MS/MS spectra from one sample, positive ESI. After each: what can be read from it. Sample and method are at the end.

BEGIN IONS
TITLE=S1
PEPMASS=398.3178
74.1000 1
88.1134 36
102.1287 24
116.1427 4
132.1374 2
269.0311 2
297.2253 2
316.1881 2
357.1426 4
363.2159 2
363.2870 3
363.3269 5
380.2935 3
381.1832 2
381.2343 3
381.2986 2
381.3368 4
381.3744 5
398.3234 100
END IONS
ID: Small ions: 116.1427 C7H18N+, 102.1287 C6H16N+. No confident formula. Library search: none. Retention 824 s.

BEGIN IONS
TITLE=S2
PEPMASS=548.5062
107.0493 13 C7H7O+
149.0593 33 C9H9O2+
163.1109 5 C11H15O+
167.0698 18 C9H11O3+
419.3501 81 C27H47O3+
475.4128 96 C31H55O3+ loss of C4H11N
531.4062 7
531.4797 15 C35H63O3+ loss of NH3
548.5027 100 precursor
END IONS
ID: [M+NH4]+ of C35H62O3; probably Irganox 1076, CCCCCCCCCCCCCCCCCCOC(=O)CCc1cc(C(C)(C)C)c(O)c(C(C)(C)C)c1 or a near isomer. Class: Fatty Acyls. (p = 0.90). Retention 832 s.
Ranked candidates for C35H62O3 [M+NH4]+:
Irganox 1076, CCCCCCCCCCCCCCCCCCOC(=O)CCc1cc(C(C)(C)C)c(O)c(C(C)(C)C)c1 41%
none of these 59%

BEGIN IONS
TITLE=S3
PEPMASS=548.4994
107.0500 13 C7H7O+
149.0595 31 C9H9O2+
163.1121 4 C11H15O+
167.0699 18 C9H11O3+
419.3509 79 C27H47O3+
475.4141 93 C31H55O3+ loss of C4H11N
531.4088 9
531.4776 14 C35H63O3+ loss of NH3
548.5038 100 precursor
END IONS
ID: [M+NH4]+ of C35H62O3; probably Irganox 1076, CCCCCCCCCCCCCCCCCCOC(=O)CCc1cc(C(C)(C)C)c(O)c(C(C)(C)C)c1 or a near isomer. Class: Fatty Acyls. (p = 0.87). Retention 875 s.
Ranked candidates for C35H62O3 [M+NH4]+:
Irganox 1076, CCCCCCCCCCCCCCCCCCOC(=O)CCc1cc(C(C)(C)C)c(O)c(C(C)(C)C)c1 39%
octadecyl 3-(2,3-ditert-butyl-4-hydroxyphenyl)propanoate, CCCCCCCCCCCCCCCCCCOC(=O)CCc1ccc(O)c(C(C)(C)C)c1C(C)(C)C 3%
none of these 58%

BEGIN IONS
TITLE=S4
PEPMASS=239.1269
59.0523 9
77.0402 8
80.9494 10
84.0817 8
88.1143 16
89.0607 4 C4H9O2+
89.1165 7
102.1284 15
105.0344 43 C7H5O+
110.0238 7
116.1435 27
119.0866 5 C9H11+
127.0512 7
133.0869 7 C6H13O3+
152.0702 5
154.0845 7
155.0442 9
160.9880 6
163.0748 100 C10H11O2+ loss of C3H8O2
169.0978 6
170.0812 11
180.9777 8
197.0957 22
197.1314 9
221.1181 5 C13H17O3+ loss of H2O
221.1580 10
222.1578 9
END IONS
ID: Tentative composition C13H19O4+. Class: Benzene and substituted derivatives. (p = 0.90). Retention 926 s.
Ranked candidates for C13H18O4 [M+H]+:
1-(2-hydroxypropoxy)propan-2-yl benzoate, CC(O)COCC(C)OC(=O)c1ccccc1 20%
1-(1-hydroxypropan-2-yloxy)propan-2-yl benzoate, CC(CO)OCC(C)OC(=O)c1ccccc1 12%
none of these 68%

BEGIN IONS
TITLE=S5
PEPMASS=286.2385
88.1131 14 C5H14N+
102.1292 4
121.0999 5
135.0800 4 C9H11O+
135.1174 4 C10H15+
141.1278 5 C9H17O+
155.1429 6 C10H19O+
215.1804 10 C16H23+ loss of H9NO3
223.2051 6 C15H27O+ loss of CH5NO2
233.1896 12 C16H25O+ loss of 2 H2O + NH3
251.2004 66 C16H27O2+ loss of H2O + NH3
251.9688 11
268.9933 5
269.1375 4
269.1737 4
269.2108 100 C16H29O3+ loss of NH3
269.2466 8
286.2379 43 precursor
END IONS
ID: Tentative composition C16H32NO3+. (p = 0.80). Retention 967 s.

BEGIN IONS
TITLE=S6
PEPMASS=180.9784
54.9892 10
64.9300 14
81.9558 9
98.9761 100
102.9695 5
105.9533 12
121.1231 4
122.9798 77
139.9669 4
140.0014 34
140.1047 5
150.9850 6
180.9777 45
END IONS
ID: Reads as inorganic or metal-containing ion. (p = 0.80). Retention 1066 s.

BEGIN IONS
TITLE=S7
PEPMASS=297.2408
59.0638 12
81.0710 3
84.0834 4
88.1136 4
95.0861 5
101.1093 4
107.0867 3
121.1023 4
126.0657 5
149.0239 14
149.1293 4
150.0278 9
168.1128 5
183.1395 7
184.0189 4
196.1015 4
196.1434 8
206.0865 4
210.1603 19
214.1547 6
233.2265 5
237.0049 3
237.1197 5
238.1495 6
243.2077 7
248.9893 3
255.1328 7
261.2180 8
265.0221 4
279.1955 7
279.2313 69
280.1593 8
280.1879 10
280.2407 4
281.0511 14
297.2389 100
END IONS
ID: Losses from the precursor: H2O to 279.2313. Formula candidates: C18H33O3+, score 0.91. Top candidate: [M+H]+ of C18H32O3. If C18H33O3+: fragments: 279.2313 C18H31O2+, 233.2265 C17H29+, 95.0861 C7H11+. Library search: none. Retention 1069 s.

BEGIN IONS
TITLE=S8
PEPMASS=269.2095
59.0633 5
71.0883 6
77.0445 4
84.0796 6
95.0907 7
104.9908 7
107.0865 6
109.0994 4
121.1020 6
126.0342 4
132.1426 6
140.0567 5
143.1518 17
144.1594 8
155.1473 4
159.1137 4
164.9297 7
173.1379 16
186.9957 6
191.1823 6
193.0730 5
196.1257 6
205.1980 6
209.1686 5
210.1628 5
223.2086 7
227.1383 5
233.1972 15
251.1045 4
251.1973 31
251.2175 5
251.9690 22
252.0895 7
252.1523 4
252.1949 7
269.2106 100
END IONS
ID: No confident formula. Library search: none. Retention 1070 s.

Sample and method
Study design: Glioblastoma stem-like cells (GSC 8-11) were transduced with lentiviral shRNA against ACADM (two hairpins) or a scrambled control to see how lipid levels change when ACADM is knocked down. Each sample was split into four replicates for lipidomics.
Sample metadata: run type: pooled QC
Dataset: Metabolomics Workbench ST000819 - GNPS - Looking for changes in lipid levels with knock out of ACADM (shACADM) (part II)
